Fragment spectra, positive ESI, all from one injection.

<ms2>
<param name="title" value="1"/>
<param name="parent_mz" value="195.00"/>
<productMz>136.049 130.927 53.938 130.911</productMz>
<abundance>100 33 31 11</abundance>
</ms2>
Reads as inorganic or metal-containing ion. A better scan would help confirm this. Observed at 25 s.

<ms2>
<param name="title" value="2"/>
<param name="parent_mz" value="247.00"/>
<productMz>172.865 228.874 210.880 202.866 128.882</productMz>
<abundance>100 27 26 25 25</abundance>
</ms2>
Reads as inorganic or metal-containing ion. Observed at 28 s.

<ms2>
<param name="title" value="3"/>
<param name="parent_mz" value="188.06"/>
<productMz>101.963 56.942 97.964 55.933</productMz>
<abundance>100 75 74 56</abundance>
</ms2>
Reads as inorganic or metal-containing ion. A better scan would help confirm this. Observed at 26 s.

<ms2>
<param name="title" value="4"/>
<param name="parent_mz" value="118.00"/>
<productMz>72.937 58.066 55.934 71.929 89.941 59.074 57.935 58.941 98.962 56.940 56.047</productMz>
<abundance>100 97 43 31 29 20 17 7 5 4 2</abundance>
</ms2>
Reads as inorganic or metal-containing ion. Observed at 27 s.

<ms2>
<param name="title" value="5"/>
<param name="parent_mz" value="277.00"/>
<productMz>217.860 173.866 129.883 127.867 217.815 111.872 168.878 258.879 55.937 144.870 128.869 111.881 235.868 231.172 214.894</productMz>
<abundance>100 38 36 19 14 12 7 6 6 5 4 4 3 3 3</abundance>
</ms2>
Reads as inorganic or metal-containing ion. Observed at 28 s.

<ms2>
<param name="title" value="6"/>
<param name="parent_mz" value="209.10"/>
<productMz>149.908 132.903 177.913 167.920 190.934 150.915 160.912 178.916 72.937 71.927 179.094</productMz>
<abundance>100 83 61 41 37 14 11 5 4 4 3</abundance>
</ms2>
Reads as inorganic or metal-containing ion. Observed at 28 s.

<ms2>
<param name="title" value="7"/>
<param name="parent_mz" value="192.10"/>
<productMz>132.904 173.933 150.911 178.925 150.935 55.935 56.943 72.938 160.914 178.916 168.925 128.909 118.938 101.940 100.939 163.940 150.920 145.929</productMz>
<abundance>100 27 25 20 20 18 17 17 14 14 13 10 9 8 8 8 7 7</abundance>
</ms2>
Reads as inorganic or metal-containing ion. Observed at 27 s.

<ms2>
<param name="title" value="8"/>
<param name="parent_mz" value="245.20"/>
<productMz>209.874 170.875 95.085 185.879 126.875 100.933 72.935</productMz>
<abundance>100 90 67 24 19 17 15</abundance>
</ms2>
Reads as inorganic or metal-containing ion. A better scan would help confirm this. Observed at 28 s.

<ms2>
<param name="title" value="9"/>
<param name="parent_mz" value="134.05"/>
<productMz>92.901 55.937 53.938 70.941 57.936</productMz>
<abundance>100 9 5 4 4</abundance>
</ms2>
Reads as inorganic or metal-containing ion. Observed at 27 s.

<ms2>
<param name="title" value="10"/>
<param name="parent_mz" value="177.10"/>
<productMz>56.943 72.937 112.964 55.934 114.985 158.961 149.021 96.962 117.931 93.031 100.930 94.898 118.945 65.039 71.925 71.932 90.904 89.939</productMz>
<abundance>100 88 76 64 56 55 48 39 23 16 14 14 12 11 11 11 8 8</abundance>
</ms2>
Reads as inorganic or metal-containing ion. Observed at 27 s.

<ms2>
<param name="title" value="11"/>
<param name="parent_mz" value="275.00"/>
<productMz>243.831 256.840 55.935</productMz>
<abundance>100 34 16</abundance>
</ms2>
Reads as inorganic or metal-containing ion. A better scan would help confirm this. Observed at 28 s.

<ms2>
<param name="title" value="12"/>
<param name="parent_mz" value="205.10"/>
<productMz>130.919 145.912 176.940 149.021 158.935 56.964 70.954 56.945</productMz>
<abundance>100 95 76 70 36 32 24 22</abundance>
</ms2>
Reads as inorganic or metal-containing ion. A better scan would help confirm this. Observed at 28 s.

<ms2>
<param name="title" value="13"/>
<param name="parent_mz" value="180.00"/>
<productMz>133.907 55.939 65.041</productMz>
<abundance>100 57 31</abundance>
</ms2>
Reads as inorganic or metal-containing ion. A better scan would help confirm this. Observed at 25 s.

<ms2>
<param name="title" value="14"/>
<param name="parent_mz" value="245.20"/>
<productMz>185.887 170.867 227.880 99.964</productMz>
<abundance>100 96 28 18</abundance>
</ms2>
Reads as inorganic or metal-containing ion. A better scan would help confirm this. Observed at 26 s.

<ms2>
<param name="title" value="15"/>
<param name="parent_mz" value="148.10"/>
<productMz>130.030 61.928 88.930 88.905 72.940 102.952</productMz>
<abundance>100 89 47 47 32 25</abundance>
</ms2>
Reads as inorganic or metal-containing ion. A better scan would help confirm this. Observed at 27 s.

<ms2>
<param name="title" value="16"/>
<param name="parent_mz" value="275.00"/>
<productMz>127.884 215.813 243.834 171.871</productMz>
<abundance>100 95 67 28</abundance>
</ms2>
Reads as inorganic or metal-containing ion. Observed at 26 s.

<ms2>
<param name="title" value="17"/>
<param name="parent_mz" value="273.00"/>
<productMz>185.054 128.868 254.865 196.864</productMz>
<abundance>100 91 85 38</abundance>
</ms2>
Reads as inorganic or metal-containing ion. A better scan would help confirm this. Observed at 26 s.

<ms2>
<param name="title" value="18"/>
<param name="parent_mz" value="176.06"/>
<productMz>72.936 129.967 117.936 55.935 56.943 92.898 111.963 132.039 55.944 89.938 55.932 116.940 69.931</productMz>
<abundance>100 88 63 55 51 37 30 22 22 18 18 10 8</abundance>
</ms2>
Reads as inorganic or metal-containing ion. A better scan would help confirm this. Observed at 26 s.

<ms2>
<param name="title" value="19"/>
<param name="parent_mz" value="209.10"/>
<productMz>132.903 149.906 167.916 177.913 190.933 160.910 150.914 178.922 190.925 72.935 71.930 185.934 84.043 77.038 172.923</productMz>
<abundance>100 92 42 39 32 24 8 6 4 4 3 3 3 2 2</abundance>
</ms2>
Reads as inorganic or metal-containing ion. Observed at 25 s.

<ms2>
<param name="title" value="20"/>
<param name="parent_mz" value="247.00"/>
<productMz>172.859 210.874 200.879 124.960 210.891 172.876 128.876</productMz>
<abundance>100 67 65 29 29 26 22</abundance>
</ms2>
Reads as inorganic or metal-containing ion. A better scan would help confirm this. Observed at 26 s.

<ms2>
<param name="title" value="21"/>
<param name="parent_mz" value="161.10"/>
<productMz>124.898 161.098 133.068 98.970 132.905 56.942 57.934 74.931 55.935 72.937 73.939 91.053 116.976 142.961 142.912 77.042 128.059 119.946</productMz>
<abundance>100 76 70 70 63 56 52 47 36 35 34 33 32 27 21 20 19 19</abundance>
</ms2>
Reads as inorganic or metal-containing ion. Observed at 27 s.

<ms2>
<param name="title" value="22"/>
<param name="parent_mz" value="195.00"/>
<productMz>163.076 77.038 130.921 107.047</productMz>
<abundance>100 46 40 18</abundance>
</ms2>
Reads as inorganic or metal-containing ion. A better scan would help confirm this. Observed at 28 s.

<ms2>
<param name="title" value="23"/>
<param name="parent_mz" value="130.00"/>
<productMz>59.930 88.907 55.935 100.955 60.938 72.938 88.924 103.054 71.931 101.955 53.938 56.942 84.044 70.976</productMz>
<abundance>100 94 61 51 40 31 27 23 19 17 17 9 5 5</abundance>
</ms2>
Reads as inorganic or metal-containing ion. Observed at 28 s.

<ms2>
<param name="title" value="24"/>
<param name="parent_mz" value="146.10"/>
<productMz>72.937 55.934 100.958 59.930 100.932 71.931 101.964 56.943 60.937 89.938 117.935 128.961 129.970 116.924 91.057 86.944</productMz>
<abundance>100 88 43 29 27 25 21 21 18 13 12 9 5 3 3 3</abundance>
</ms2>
Reads as inorganic or metal-containing ion. Observed at 27 s.

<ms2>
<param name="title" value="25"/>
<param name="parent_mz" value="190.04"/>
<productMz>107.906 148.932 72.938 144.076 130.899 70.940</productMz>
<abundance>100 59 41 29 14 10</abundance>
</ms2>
Reads as inorganic or metal-containing ion. Observed at 26 s.

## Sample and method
Organism: Mus musculus
Acquired on: ABI Sciex 5600 TripleTOF
Study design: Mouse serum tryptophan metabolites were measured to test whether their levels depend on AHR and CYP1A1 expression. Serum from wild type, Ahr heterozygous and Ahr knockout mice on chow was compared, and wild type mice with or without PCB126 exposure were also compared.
Sample: material: serum; treatment: none (chow diet); genotype: Ahr heterozygous (Ahr+/-); chromatography: Reversed phase; ACQUITY UPLC BEH C18 (100 x 2.1mm,1.7um)
Project: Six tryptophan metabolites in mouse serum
